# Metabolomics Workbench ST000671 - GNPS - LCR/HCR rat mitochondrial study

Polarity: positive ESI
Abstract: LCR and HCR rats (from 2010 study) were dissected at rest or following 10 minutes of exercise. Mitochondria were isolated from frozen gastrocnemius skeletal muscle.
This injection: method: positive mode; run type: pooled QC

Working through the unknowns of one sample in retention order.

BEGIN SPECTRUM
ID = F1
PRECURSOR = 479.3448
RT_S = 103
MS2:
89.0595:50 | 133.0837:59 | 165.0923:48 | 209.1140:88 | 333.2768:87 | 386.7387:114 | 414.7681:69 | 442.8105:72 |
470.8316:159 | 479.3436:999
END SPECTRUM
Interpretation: Small ions: 89.0595 C4H9O2+. Possible markers: 89.0595 (polyethylene glycol unit). No formula scored well. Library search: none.

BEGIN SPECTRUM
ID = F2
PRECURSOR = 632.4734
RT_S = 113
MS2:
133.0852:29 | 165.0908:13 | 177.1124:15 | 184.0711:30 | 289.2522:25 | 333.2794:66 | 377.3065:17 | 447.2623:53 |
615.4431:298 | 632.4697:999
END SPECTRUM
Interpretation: Best ion formula, uncertain: C34H66NO9+.

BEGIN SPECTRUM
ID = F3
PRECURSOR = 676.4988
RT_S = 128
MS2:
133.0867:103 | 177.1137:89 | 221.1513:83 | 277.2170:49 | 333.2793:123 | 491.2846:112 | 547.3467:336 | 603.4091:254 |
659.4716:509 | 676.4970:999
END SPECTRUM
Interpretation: Ion C36H70NO10+, likely [M+NH4]+ of C36H66O10; structure open. Class: Benzene and substituted derivatives. Estimated probability 0.89.
Peaks:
- 676.4970: C36H70NO10+ precursor
- 659.4716: C36H67O10+ loss of NH3
- 603.4091: C32H59O10+ loss of C4H11N
- 547.3467: C28H51O10+ loss of C8H19N
- 491.2846: C24H43O10+ loss of C12H27N
- 333.2793: C22H37O2+
- 277.2170: C18H29O2+

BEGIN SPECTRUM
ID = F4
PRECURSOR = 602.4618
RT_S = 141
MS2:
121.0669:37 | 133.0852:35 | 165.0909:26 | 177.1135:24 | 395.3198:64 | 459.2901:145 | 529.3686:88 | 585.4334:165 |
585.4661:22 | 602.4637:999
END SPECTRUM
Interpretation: Best ion formula, uncertain: C33H64NO8+. A better scan would help confirm this.

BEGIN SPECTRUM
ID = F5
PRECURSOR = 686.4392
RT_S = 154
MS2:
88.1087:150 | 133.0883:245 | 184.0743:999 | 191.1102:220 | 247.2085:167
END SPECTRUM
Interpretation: A weak lead: PS 30:2, C36H66NO10P, [M+H-H2O]+. Estimated probability 0.53.
Peaks:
- 184.0743: C5H15NO4P+

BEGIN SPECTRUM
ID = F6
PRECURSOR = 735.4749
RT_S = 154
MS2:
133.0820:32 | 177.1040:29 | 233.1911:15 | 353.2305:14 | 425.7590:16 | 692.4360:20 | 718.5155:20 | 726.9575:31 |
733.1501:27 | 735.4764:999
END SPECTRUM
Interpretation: No formula scored well. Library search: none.

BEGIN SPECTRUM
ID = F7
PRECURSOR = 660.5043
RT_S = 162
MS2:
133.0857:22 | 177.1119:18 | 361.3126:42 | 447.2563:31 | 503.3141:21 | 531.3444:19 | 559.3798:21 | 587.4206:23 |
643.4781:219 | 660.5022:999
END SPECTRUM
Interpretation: Best ion formula, uncertain: C36H70NO9+. A better scan would help confirm this. Estimated probability 0.80.
Peaks:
- 660.5022: C36H70NO9+ precursor
- 643.4781: C36H67O9+ loss of NH3

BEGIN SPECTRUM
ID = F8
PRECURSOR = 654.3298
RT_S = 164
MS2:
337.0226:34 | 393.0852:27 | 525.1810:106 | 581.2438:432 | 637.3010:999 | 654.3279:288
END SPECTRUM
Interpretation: Best ion formula, uncertain: C33H54NO8P2+.
